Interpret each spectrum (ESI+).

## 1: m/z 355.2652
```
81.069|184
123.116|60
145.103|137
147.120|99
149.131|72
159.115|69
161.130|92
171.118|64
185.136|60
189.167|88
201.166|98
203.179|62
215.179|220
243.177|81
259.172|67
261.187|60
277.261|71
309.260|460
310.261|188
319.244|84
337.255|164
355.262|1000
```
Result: Mass differences fit H2O to 337.255, 2 H2O to 319.244, CH2O2 to 309.260. Low-mass fragments fit 171.118 C13H15+, 145.103 C11H13+. Formula: undetermined. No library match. tR 6.6 min.

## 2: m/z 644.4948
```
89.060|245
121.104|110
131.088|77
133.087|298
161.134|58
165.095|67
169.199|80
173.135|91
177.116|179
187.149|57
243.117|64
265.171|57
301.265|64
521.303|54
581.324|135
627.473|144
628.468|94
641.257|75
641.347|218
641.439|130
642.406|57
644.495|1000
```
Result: Tentative composition C32H70NO11+. tR 6.5 min.

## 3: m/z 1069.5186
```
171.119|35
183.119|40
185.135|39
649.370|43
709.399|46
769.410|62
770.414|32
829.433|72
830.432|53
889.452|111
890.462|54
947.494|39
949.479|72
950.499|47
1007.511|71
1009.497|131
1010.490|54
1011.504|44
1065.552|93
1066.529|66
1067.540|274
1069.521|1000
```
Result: Tentative composition C51H82NaO22+. This scan alone may not settle the call. (p = 0.80). tR 6.7 min.
Fragment ions: 1069.521 C51H82NaO22+ precursor; 1009.497 C49H78NaO20+; 649.370 C28H57O16+; 183.119 C14H15+; 171.119 C13H15+

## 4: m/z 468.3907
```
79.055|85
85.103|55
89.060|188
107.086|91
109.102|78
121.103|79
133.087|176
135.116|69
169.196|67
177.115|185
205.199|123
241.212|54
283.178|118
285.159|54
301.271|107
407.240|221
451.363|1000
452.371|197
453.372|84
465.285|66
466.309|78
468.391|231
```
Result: Ion C24H54NO7+, likely [M+NH4]+ of C24H50O7; structure open. This scan alone may not settle the call. (p = 0.70). tR 6.6 min.
Fragment ions: 468.391 C24H54NO7+ precursor; 451.363 C24H51O7+; 283.178 C12H27O7+; 169.196 C12H25+; 121.103 C9H13+; 109.102 C8H13+; 107.086 C8H11+; 85.103 C6H13+; 79.055 C6H7+
Ranked candidates for C24H50O7 [M+NH4]+: Hexaethylene glycol monododecyl ether, CCCCCCCCCCCCOCCOCCOCCOCCOCCOCCO, p=27%; none of these, p=73%

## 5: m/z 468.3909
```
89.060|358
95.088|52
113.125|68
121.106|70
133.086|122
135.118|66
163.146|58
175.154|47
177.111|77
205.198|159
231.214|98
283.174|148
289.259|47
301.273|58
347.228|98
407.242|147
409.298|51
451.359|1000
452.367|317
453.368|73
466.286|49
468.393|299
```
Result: Tentative composition C24H54NO7+. This scan alone may not settle the call. tR 6.6 min.

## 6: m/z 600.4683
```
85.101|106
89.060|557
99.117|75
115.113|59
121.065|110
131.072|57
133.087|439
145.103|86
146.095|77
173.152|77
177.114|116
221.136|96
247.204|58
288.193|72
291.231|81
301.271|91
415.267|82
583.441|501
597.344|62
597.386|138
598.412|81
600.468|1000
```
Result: Likely Polidocanol, CCCCCCCCCCCCOCCOCCOCCOCCOCCOCCOCCOCCOCCO or a close isomer (C30H62O10, [M+NH4]+). (p = 0.79). tR 6.6 min.
Fragment ions: 600.468 C30H66NO10+ precursor; 221.136 C17H17+; 177.114 C8H17O4+; 145.103 C11H13+; 131.072 C6H11O3+; 121.065 C8H9O+; 115.113 C7H15O+; 99.117 C7H15+; 89.060 C4H9O2+; 85.101 C6H13+
Ranked candidates for C30H62O10 [M+NH4]+: Polidocanol, CCCCCCCCCCCCOCCOCCOCCOCCOCCOCCOCCOCCOCCO, p=79%; none of these, p=21%

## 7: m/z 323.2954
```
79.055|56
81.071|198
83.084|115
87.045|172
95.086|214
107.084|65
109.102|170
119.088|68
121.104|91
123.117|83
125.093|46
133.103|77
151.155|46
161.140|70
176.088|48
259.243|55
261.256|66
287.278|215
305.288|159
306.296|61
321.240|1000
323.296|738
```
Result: Ion formula C21H39O2+; adduct and structure open. This scan alone may not settle the call. tR 6.6 min.

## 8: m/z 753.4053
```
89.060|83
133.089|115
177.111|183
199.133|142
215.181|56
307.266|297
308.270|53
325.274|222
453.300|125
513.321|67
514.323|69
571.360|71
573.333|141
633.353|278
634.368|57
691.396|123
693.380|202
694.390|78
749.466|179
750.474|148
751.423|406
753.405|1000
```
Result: Low-mass fragments fit 89.060 C4H9O2+. Formula: undetermined. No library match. tR 6.7 min.

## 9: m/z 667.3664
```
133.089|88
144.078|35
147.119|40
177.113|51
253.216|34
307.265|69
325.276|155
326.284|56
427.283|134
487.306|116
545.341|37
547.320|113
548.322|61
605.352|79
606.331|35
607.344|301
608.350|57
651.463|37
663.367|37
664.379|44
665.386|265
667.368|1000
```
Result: Mass differences fit C2H4O2 to 607.344, C6H12O6 to 487.306. Low-mass fragments fit 147.119 C11H15+. Formula: undetermined. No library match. tR 6.6 min.

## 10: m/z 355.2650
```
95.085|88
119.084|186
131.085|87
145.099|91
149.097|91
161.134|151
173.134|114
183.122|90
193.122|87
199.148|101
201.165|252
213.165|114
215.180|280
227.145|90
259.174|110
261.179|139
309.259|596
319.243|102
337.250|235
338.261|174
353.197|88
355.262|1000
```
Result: Mass differences fit 2 H2O to 319.243, CH2O2 to 309.259. Tentative formulas, best first: C24H35O2+ (67% of fragment height). Assuming C24H35O2+: assigned ions: 319.243 C24H31+, 309.259 C23H33+, 227.145 C16H19O+, 215.180 C16H23+, 213.165 C16H21+, 201.165 C15H21+, 199.148 C15H19+, 193.122 C12H17O2+, 173.134 C13H17+, 161.134 C12H17+, 149.097 C10H13O+, 131.085 C10H11+, 95.085 C7H11+. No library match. tR 6.6 min.

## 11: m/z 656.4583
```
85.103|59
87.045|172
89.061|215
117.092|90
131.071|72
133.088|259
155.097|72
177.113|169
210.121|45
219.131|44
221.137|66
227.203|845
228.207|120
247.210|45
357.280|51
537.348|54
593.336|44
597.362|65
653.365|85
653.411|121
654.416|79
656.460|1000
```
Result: Likely CCCCCCCCCCCC(=O)OCCOCCOCCOCCOCCOCCOCCOCCOCCOC(C)=O or a close isomer (C32H62O12, [M+NH4]+). Class: Fatty Acyls. This scan alone may not settle the call. (p = 0.75). tR 6.7 min.
Fragment ions: 656.460 C32H66NO12+ precursor; 357.280 C24H37O2+; 227.203 C14H27O2+; 177.113 C8H17O4+; 131.071 C6H11O3+; 117.092 C6H13O2+; 89.061 C4H9O2+; 87.045 C4H7O2+
Ranked candidates for C32H62O12 [M+NH4]+: CCCCCCCCCCCC(=O)OCCOCCOCCOCCOCCOCCOCCOCCOCCOC(C)=O, p=75%; none of these, p=25%

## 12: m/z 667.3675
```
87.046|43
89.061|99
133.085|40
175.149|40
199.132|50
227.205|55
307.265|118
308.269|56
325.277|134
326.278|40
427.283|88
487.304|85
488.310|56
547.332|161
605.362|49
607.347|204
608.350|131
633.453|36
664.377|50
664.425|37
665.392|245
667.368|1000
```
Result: Mass differences fit C2H4O2 to 607.347, C6H12O6 to 487.304. Low-mass fragments fit 89.061 C4H9O2+. Formula: undetermined. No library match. tR 6.7 min.

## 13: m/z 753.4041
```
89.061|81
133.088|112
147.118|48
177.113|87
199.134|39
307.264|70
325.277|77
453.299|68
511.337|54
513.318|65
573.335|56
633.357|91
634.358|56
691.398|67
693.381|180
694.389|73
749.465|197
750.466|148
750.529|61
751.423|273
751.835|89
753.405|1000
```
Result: Mass differences fit C2H4O2 to 693.381. Low-mass fragments fit 147.118 C11H15+, 89.061 C4H9O2+. Formula: undetermined. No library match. tR 6.7 min.

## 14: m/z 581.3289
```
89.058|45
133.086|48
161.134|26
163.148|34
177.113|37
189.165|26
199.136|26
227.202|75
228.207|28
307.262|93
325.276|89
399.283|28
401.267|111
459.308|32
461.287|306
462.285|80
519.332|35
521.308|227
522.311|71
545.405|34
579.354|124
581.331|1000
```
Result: Tentative composition C29H50NaO10+. (p = 0.57). tR 6.7 min.
Fragment ions: 581.331 C29H50NaO10+ precursor; 521.308 C27H46NaO8+; 519.332 C28H48NaO7+; 459.308 C26H44NaO5+; 401.267 C23H38NaO4+; 325.276 C20H37O3+; 307.262 C18H36NaO2+; 227.202 C14H27O2+; 199.136 C11H19O3+; 189.165 C14H21+; 177.113 C8H17O4+; 161.134 C12H17+

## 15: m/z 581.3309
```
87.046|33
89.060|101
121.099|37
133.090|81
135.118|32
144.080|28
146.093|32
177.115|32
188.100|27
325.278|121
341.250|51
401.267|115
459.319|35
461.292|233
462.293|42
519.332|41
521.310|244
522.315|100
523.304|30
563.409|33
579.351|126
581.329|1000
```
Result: Tentative composition C29H50NaO10+. (p = 0.57). tR 6.7 min.
Fragment ions: 581.329 C29H50NaO10+ precursor; 521.310 C27H46NaO8+; 519.332 C28H48NaO7+; 401.267 C23H38NaO4+; 341.250 C21H34NaO2+; 325.278 C20H37O3+; 135.118 C10H15+; 89.060 C4H9O2+

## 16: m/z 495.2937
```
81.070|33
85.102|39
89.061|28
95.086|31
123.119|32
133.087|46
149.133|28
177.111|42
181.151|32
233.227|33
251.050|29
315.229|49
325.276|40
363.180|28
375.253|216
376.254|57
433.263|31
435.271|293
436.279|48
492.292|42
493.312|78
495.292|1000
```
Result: Ion formula C25H44NaO8+; adduct and structure open. This scan alone may not settle the call. tR 6.7 min.

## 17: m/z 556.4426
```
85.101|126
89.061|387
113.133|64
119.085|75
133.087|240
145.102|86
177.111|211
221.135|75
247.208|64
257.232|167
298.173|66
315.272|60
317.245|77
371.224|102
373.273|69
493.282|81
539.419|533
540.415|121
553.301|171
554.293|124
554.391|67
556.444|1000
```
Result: Tentative composition C28H62NO9+. (p = 0.89). tR 6.6 min.
Fragment ions: 556.444 C28H62NO9+ precursor; 540.415 C27H58NO9+; 539.419 C28H59O9+; 247.208 C17H27O+; 221.135 C17H17+; 145.102 C11H13+; 119.085 C9H11+; 113.133 C8H17+; 89.061 C4H9O2+; 85.101 C6H13+

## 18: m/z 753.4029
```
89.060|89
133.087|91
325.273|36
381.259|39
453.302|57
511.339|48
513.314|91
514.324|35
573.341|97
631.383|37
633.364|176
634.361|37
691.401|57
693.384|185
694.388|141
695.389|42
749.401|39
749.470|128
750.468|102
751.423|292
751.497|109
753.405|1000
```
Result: Mass differences fit C2H4O2 to 693.384, C6H12O6 to 573.341. Low-mass fragments fit 89.060 C4H9O2+. Formula: undetermined. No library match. tR 6.7 min.

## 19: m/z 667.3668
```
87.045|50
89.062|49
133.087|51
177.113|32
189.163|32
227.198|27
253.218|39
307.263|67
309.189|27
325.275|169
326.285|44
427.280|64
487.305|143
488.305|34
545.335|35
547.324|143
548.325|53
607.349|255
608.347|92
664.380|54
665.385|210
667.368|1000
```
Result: Mass differences fit C2H4O2 to 607.349, C6H12O6 to 487.305. Low-mass fragments fit 89.062 C4H9O2+, 87.045 C4H7O2+. Formula: undetermined. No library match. tR 6.6 min.

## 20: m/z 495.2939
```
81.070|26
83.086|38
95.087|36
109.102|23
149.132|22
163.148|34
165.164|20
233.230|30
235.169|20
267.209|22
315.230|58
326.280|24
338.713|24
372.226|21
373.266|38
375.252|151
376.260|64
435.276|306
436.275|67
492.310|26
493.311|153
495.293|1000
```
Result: Tentative composition C25H44NaO8+. This scan alone may not settle the call. (p = 0.76). tR 6.7 min.
Fragment ions: 495.293 C25H44NaO8+ precursor; 375.252 C21H36NaO4+; 315.230 C19H32NaO2+; 165.164 C12H21+; 109.102 C8H13+; 95.087 C7H11+; 83.086 C6H11+; 81.070 C6H9+

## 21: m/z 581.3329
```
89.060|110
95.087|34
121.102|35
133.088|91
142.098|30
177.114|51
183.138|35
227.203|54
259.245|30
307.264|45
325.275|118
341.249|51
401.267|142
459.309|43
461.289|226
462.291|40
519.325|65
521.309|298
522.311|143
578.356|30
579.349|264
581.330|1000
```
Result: Tentative composition C29H50NaO10+. (p = 0.57). tR 6.7 min.
Fragment ions: 581.330 C29H50NaO10+ precursor; 521.309 C27H46NaO8+; 461.289 C25H42NaO6+; 459.309 C26H44NaO5+; 401.267 C23H38NaO4+; 341.249 C21H34NaO2+; 259.245 C19H31+; 227.203 C14H27O2+; 177.114 C8H17O4+; 121.102 C9H13+; 95.087 C7H11+; 89.060 C4H9O2+

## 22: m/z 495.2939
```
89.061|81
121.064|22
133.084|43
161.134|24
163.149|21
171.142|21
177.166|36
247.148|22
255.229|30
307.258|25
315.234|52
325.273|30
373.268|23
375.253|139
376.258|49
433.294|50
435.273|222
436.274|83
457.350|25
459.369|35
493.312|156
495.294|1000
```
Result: Tentative composition C25H44NaO8+. (p = 0.57). tR 6.7 min.
Fragment ions: 495.294 C25H44NaO8+ precursor; 435.273 C23H40NaO6+; 433.294 C24H42NaO5+; 325.273 C18H38NaO3+; 315.234 C19H32NaO2+; 177.166 C13H21+; 163.149 C12H19+; 161.134 C12H17+; 121.064 C6H10NaO+; 89.061 C4H9O2+

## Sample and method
Organism or sample type: Homo sapiens
Acquired on: maXis
Study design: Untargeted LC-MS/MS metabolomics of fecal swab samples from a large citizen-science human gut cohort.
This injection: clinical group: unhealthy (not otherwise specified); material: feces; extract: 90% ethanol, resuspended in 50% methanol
Study: AmericanGut3K dataset
